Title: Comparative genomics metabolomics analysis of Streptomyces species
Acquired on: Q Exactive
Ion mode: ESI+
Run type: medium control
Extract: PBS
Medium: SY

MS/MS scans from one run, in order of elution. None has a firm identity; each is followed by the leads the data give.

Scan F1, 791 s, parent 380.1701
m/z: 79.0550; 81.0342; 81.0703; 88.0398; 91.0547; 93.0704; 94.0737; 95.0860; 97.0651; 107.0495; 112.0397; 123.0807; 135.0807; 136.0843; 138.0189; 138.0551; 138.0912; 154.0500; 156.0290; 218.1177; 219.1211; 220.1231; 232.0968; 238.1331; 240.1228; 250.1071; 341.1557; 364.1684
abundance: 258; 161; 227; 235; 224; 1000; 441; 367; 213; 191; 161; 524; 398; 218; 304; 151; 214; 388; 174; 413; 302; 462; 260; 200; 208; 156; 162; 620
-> Likely formula C19H25NO7 ([M+H]+, ion C19H26NO7+). Confidence 0.87.
Peak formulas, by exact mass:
79.0550 = C6H7+
81.0342 = C5H5O+
81.0703 = C6H9+
88.0398 = C3H6NO2+
91.0547 = C7H7+
93.0704 = C7H9+
95.0860 = C7H11+
97.0651 = C6H9O+
107.0495 = C7H7O+
112.0397 = C5H6NO2+
123.0807 = C8H11O+
135.0807 = C9H11O+
138.0189 = C6H4NO3+
138.0551 = C7H8NO2+
138.0912 = C8H12NO+
154.0500 = C7H8NO3+
156.0290 = C6H6NO4+
218.1177 = C13H16NO2+
232.0968 = C13H14NO3+
240.1228 = C12H18NO4+
250.1071 = C13H16NO4+

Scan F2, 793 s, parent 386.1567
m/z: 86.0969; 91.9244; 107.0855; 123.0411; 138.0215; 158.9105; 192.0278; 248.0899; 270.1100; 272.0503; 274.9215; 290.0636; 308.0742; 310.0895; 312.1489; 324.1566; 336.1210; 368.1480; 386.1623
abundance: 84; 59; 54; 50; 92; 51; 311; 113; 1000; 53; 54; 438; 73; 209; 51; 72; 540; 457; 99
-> Tentative composition C19H25NNaO6+. Another ion of the same compound would help confirm this. Confidence 0.84.
Peak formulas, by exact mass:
86.0969 = C5H12N+
107.0855 = C8H11+
123.0411 = C5H8NaO2+
192.0278 = C7H7NNaO4+
248.0899 = C11H15NNaO4+
270.1100 = C14H17NNaO3+
290.0636 = C12H13NNaO6+
324.1566 = C18H23NNaO3+
368.1480 = C19H23NNaO5+
386.1623 = C19H25NNaO6+ precursor

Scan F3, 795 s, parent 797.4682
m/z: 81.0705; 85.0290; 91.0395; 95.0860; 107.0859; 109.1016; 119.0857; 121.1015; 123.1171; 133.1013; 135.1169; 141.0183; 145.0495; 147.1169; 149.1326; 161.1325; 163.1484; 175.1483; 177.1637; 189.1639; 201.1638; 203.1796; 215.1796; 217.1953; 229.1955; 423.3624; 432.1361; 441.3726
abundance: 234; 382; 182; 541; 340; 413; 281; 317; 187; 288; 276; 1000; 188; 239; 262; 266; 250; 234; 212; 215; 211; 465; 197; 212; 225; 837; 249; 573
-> Tentatively Soyasaponin III, CC1(C)CC(O)C2(C)CCC3(C)C(=CCC4C5(C)CCC(OC6OC(C(=O)O)C(O)C(O)C6OC6OC(CO)C(O)C(O)C6O)C(C)(CO)C5CCC43C)C2C1 or a related isomer (C42H68O14, [M+H]+). Confidence 0.52.
Peak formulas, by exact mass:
81.0705 = C6H9+
85.0290 = C4H5O2+
91.0395 = C3H7O3+
95.0860 = C7H11+
107.0859 = C8H11+
109.1016 = C8H13+
119.0857 = C9H11+
121.1015 = C9H13+
123.1171 = C9H15+
133.1013 = C10H13+
135.1169 = C10H15+
141.0183 = C6H5O4+
145.0495 = C6H9O4+
147.1169 = C11H15+
149.1326 = C11H17+
161.1325 = C12H17+
163.1484 = C12H19+
175.1483 = C13H19+
177.1637 = C13H21+
189.1639 = C14H21+
201.1638 = C15H21+
203.1796 = C15H23+
215.1796 = C16H23+
217.1953 = C16H25+
229.1955 = C17H25+
423.3624 = C30H47O+
441.3726 = C30H49O2+
Candidates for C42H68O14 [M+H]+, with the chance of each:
Soyasaponin III, CC1(C)CC(O)C2(C)CCC3(C)C(=CCC4C5(C)CCC(OC6OC(C(=O)O)C(O)C(O)C6OC6OC(CO)C(O)C(O)C6O)C(C)(CO)C5CCC43C)C2C1: 29%
other: 71%

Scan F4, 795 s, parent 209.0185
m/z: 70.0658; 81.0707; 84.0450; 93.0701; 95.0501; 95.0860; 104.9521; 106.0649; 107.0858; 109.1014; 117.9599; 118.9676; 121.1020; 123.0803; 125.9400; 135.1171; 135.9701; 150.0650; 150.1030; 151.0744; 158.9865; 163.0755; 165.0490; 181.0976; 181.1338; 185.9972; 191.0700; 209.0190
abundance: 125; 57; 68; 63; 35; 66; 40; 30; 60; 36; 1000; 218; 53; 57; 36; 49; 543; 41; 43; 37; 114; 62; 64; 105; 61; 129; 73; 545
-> Low-mass fragments fit 84.0450 C4H6NO+. No formula scored well. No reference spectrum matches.

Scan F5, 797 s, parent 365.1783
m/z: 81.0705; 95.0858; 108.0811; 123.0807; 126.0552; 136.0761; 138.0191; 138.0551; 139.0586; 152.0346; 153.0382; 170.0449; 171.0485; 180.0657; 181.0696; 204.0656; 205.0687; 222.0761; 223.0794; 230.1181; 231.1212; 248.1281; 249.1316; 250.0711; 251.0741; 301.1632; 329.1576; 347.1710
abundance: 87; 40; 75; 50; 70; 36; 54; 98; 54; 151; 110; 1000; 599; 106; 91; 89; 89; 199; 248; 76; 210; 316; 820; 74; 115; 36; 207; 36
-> Precursor loses 2 H2O to 329.1576. Low-mass fragments fit 138.0551 C7H8NO2+, 126.0552 C6H8NO2+, 108.0811 C7H10N+, 81.0705 C6H9+. No formula scored well. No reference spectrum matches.

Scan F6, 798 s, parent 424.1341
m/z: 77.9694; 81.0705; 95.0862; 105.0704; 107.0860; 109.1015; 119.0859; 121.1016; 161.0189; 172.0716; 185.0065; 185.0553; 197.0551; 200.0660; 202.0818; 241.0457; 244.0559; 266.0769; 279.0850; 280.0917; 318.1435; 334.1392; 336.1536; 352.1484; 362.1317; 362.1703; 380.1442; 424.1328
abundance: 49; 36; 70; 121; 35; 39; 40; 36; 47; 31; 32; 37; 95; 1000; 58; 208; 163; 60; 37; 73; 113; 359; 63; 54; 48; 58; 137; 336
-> Precursor loses CO2 to 380.1442. Low-mass fragments fit 105.0704 C8H9+, 95.0862 C7H11+. No formula scored well. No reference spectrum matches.

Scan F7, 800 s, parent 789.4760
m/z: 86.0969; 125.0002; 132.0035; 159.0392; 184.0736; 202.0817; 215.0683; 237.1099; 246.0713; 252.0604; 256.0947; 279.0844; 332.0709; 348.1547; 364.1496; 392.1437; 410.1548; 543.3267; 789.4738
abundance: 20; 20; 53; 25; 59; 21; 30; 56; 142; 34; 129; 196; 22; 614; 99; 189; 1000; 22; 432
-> Likely formula C42H70O12 ([M+Na]+, ion C42H70NaO12+). Another ion of the same compound would help confirm this. Confidence 0.80.
Peak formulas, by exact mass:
237.1099 = C11H18NaO4+
256.0947 = C12H16O6+•
279.0844 = C12H16NaO6+
348.1547 = C17H25NaO6+•
392.1437 = C18H25NaO8+•
410.1548 = C18H27NaO9+•
789.4738 = C42H70NaO12+ precursor

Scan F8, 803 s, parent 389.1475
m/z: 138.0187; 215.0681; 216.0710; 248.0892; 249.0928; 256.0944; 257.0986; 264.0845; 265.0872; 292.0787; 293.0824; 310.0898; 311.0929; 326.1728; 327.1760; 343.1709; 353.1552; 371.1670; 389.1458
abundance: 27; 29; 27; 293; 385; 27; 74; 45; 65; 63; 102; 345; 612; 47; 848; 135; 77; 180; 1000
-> Tentative composition C21H22N2NaO4+. Another ion of the same compound would help confirm this.

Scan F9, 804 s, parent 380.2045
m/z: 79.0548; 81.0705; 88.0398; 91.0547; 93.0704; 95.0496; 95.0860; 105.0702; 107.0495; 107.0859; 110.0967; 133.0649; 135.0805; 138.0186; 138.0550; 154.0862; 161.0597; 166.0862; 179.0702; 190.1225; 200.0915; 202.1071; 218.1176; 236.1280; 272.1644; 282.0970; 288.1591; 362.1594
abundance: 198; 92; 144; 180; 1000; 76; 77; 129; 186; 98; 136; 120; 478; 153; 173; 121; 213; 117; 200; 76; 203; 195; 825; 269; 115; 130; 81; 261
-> Low-mass fragments fit 154.0862 C8H12NO2+, 138.0550 C7H8NO2+, 135.0805 C9H11O+, 110.0967 C7H12N+, 107.0859 C8H11+, 107.0495 C7H7O+, 105.0702 C8H9+, 95.0860 C7H11+, 95.0496 C6H7O+, 93.0704 C7H9+, 91.0547 C7H7+, 88.0398 C3H6NO2+, 81.0705 C6H9+, 79.0548 C6H7+. Formula candidates: C18H31NNaO6+ 0.12. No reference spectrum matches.

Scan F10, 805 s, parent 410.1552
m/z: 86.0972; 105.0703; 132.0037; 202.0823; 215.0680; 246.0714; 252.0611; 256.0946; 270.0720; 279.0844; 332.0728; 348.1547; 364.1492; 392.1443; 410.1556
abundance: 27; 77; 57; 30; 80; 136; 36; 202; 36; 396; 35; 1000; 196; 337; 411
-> Low-mass fragments fit 105.0703 C8H9+. Formula candidates: C14H30NNaO9P+ 0.34. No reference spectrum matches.

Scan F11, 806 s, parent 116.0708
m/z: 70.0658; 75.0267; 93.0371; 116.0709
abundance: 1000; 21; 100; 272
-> Likely Proline, O=C(O)C1CCCN1 or a close isomer (C5H9NO2, [M+H]+). Confidence 0.71.
Peak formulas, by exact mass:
70.0658 = C4H8N+
116.0709 = C5H10NO2+ precursor
Candidates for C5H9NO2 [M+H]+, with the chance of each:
Proline, O=C(O)C1CCCN1: 18%
other: 82%

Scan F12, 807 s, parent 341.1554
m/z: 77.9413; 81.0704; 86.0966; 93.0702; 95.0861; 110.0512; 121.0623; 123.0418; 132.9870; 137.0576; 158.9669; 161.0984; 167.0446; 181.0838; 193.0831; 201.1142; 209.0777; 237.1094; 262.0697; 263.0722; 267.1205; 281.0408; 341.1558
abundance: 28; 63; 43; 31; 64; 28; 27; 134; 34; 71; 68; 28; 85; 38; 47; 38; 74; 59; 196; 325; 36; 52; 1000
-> Low-mass fragments fit 95.0861 C7H11+, 93.0702 C7H9+, 86.0966 C5H12N+, 81.0704 C6H9+. No formula scored well. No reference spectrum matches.

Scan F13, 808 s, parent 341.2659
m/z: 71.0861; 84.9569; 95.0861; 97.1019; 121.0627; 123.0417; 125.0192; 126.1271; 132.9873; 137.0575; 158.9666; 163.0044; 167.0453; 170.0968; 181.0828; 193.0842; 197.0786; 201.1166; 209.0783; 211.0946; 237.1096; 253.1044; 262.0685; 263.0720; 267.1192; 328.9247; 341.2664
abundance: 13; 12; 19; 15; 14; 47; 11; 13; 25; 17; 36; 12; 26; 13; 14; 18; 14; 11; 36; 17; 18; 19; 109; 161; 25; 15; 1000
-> Ion formula C18H38NaO4+; adduct and structure open. Another ion of the same compound would help confirm this.

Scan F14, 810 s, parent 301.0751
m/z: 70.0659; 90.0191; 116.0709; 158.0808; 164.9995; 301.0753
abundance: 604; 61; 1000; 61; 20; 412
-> Tentative composition C14H13N4O2S+. A better scan would help confirm this.

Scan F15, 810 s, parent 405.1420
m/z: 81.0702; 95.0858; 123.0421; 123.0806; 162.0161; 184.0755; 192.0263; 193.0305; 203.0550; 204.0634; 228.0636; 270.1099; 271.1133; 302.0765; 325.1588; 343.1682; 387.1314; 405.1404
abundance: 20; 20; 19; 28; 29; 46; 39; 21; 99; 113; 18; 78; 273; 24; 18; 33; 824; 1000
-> Likely formula C21H22N2O5 ([M+Na]+, ion C21H22N2NaO5+). Confidence 0.72.
Peak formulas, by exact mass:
184.0755 = C12H10NO+
192.0263 = C7H7NNaO4+
203.0550 = C9H10NNaO3+•
204.0634 = C9H11NNaO3+
270.1099 = C14H17NNaO3+
271.1133 = C20H15O+
387.1314 = C21H20N2NaO4+
405.1404 = C21H22N2NaO5+ precursor

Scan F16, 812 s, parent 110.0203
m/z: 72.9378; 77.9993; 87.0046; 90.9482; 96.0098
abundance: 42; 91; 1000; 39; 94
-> Reads as magnesium adduct ion (MgC2H4N3O+). A better scan would help confirm this. Confidence 0.90.

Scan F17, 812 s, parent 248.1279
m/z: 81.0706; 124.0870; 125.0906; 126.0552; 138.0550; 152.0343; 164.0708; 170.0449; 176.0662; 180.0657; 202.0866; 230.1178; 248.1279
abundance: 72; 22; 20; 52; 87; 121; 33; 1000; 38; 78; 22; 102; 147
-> Ion formula C14H18NO3+; adduct and structure open. Some main peaks are unassigned, so the spectrum may be mixed.

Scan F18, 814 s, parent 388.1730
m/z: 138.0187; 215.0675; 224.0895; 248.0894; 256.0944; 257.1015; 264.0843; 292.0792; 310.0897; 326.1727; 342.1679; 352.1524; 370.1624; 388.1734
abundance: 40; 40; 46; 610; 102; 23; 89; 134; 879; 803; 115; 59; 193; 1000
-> Likely formula C19H27NO6 ([M+Na]+, ion C19H27NNaO6+). Confidence 0.97.
Peak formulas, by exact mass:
138.0187 = C6H4NO3+
215.0675 = C11H12NaO3+
224.0895 = C9H15NNaO4+
248.0894 = C11H15NNaO4+
256.0944 = C13H15NNaO3+
264.0843 = C11H15NNaO5+
292.0792 = C12H15NNaO6+
326.1727 = C18H25NNaO3+
342.1679 = C18H25NNaO4+
370.1624 = C19H25NNaO5+
388.1734 = C19H27NNaO6+ precursor
Candidates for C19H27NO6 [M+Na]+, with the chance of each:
Harzianic acid, CCCC=CC=CC(O)=C1C(=O)C(CC(O)(C(=O)O)C(C)C)N(C)C1=O: 44%
CCCC=CC=CC(O)=C1C(=O)NC(CC(O)(C(=O)O)C(C)CC)C1=O (in silico): 3%
other: 53%

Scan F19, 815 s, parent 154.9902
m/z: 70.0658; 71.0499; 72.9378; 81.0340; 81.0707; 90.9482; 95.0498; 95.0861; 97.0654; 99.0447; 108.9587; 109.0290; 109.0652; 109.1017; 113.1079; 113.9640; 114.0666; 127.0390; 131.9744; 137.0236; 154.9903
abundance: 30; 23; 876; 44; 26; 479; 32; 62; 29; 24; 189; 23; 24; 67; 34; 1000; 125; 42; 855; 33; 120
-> Reads as inorganic or metal-containing ion. Confidence 0.80.
